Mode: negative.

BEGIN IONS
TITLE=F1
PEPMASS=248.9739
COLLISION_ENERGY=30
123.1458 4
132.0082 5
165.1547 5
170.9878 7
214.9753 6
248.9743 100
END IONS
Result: Likely inorganic or metal-containing ion. This scan alone may not settle the call. Confidence 0.78. Retention time: 12.3 min.

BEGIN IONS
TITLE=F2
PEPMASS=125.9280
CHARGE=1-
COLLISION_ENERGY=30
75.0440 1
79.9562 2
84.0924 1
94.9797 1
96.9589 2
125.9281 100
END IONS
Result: Likely inorganic or metal-containing ion. Confidence 0.65. Retention time: 12.3 min.

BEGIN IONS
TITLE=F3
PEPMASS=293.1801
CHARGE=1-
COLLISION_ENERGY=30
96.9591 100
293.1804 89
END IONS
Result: Ion formula probably C14H29O4S-. Retention time: 12.3 min.

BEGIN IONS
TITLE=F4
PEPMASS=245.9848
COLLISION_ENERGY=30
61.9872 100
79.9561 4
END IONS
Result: Likely inorganic or metal-containing ion. Confidence 0.65. Retention time: 12.3 min.

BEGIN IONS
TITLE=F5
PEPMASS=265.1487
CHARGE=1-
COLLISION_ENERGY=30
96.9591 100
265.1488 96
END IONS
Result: Composition C12H25O4S-; not identified further. This scan alone may not settle the call. Retention time: 12.3 min.

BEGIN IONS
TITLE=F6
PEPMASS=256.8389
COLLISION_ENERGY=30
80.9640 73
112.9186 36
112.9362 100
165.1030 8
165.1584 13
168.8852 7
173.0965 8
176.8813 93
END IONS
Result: Likely inorganic or metal-containing ion. Confidence 0.80. Retention time: 12.3 min.

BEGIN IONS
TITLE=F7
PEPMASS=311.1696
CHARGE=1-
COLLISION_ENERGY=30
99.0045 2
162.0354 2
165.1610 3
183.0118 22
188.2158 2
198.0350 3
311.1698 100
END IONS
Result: Composition C17H27O3S-; not identified further. This scan alone may not settle the call. Retention time: 12.4 min.

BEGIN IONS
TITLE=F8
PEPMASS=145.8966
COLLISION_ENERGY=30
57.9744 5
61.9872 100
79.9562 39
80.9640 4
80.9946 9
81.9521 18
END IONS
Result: Likely inorganic or metal-containing ion. Confidence 0.80. The spectrum may be mixed. Retention time: 12.4 min.

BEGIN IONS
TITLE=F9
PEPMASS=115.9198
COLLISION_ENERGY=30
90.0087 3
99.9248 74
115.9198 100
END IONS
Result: Likely inorganic or metal-containing ion. Confidence 0.80. Retention time: 12.4 min.

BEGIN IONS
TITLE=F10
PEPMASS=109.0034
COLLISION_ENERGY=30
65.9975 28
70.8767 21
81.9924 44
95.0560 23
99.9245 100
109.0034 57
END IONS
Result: Mass differences fit HCN to 81.9924, HNCO to 65.9975. Retention time: 12.4 min.

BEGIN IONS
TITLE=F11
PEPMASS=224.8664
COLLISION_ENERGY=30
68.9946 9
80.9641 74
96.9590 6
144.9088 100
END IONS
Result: Likely inorganic or metal-containing ion. Confidence 0.80. Retention time: 12.4 min.

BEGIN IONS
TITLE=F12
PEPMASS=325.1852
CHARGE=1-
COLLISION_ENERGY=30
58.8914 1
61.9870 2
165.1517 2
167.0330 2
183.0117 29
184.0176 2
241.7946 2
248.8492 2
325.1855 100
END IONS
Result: Composition C18H29O3S-; not identified further. This scan alone may not settle the call. Retention time: 12.4 min.

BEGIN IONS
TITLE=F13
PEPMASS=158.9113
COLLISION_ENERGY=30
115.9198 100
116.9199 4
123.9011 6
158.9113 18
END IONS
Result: Likely inorganic or metal-containing ion. Confidence 0.80. The spectrum may be mixed. Retention time: 12.4 min.

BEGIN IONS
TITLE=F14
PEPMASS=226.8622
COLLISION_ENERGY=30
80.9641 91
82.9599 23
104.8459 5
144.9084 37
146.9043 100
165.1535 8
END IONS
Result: Likely inorganic or metal-containing ion. Confidence 0.80. Retention time: 12.4 min.

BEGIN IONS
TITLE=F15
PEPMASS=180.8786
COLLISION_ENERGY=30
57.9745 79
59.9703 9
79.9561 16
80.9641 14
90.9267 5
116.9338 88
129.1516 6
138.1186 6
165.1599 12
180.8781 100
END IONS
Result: Likely inorganic or metal-containing ion. Confidence 0.80. Retention time: 12.4 min.

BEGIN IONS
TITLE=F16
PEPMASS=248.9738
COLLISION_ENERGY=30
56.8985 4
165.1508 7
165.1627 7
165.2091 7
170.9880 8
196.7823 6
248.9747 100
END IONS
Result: Likely inorganic or metal-containing ion. This scan alone may not settle the call. Confidence 0.78. Retention time: 12.4 min.

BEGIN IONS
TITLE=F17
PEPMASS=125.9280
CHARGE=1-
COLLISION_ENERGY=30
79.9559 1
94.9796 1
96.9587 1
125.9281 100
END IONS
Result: Likely inorganic or metal-containing ion. This scan alone may not settle the call. Confidence 0.78. Retention time: 12.5 min.

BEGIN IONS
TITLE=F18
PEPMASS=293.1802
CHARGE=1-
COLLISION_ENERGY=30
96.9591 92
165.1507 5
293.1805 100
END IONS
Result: Composition C14H29O4S-; not identified further. This scan alone may not settle the call. Retention time: 12.5 min.

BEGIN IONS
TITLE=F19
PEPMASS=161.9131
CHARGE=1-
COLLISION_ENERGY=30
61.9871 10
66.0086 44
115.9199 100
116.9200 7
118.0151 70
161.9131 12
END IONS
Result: Likely inorganic or metal-containing ion. Confidence 0.80. The spectrum may be mixed. Retention time: 12.5 min.

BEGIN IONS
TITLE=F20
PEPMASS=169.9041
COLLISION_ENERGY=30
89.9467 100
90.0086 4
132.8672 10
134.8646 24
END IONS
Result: Likely inorganic or metal-containing ion. Confidence 0.80. The spectrum may be mixed. Retention time: 12.5 min.

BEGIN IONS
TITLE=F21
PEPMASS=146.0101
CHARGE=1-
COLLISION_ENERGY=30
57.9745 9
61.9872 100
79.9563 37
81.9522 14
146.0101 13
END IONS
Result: Likely inorganic or metal-containing ion. Confidence 0.80. Retention time: 12.5 min.

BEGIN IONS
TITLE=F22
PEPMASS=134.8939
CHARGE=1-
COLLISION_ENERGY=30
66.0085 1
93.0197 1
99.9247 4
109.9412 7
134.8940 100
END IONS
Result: Likely inorganic or metal-containing ion. Confidence 0.80. Retention time: 12.5 min.

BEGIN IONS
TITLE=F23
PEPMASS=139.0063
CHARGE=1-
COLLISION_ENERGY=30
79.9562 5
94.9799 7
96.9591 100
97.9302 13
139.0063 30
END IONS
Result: Likely formula C3H8O4S ([M-H]-, ion C3H7O4S-). Retention time: 12.5 min.

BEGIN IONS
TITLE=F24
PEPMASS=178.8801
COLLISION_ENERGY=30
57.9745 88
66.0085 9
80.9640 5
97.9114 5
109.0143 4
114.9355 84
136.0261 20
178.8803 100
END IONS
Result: Likely inorganic or metal-containing ion. Confidence 0.80. Retention time: 12.5 min.

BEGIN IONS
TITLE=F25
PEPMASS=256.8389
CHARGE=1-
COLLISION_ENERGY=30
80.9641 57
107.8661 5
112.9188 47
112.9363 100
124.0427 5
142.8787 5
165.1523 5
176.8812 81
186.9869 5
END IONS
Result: Likely inorganic or metal-containing ion. Confidence 0.80. Retention time: 12.5 min.

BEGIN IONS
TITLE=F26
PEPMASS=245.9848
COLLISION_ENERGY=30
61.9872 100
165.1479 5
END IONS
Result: Likely inorganic or metal-containing ion. Confidence 0.65. Retention time: 12.5 min.

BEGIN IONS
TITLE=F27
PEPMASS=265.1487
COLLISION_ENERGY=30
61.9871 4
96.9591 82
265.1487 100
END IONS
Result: Composition C12H25O4S-; not identified further. This scan alone may not settle the call. Retention time: 12.5 min.

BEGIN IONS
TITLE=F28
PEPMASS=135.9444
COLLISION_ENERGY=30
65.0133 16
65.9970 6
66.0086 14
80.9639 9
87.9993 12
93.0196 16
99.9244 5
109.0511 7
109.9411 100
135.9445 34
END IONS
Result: Likely inorganic or metal-containing ion. This scan alone may not settle the call. Confidence 0.69. The spectrum may be mixed. Retention time: 12.5 min.

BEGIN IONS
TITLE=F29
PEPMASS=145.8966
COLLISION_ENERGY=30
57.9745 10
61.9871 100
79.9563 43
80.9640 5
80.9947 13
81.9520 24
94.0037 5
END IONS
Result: Likely inorganic or metal-containing ion. Confidence 0.80. The spectrum may be mixed. Retention time: 12.5 min.

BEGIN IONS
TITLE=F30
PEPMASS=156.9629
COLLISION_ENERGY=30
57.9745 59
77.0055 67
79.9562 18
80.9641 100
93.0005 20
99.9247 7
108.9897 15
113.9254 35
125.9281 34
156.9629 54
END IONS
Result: Likely inorganic or metal-containing ion. Confidence 0.80. Retention time: 12.5 min.

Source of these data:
Source: Homo sapiens
Acquired on: Thermo Q Exactive Orbitrap
Sample: method: negative mode, reversed phase; time: 24 h; material: cultured cells; strain: 5637 bladder cancer cell line; chromatography: Reversed phase; Acquity UPLC HSS T3 (150 x 2.1mm,1.8um); sample source: 5637 cells
Data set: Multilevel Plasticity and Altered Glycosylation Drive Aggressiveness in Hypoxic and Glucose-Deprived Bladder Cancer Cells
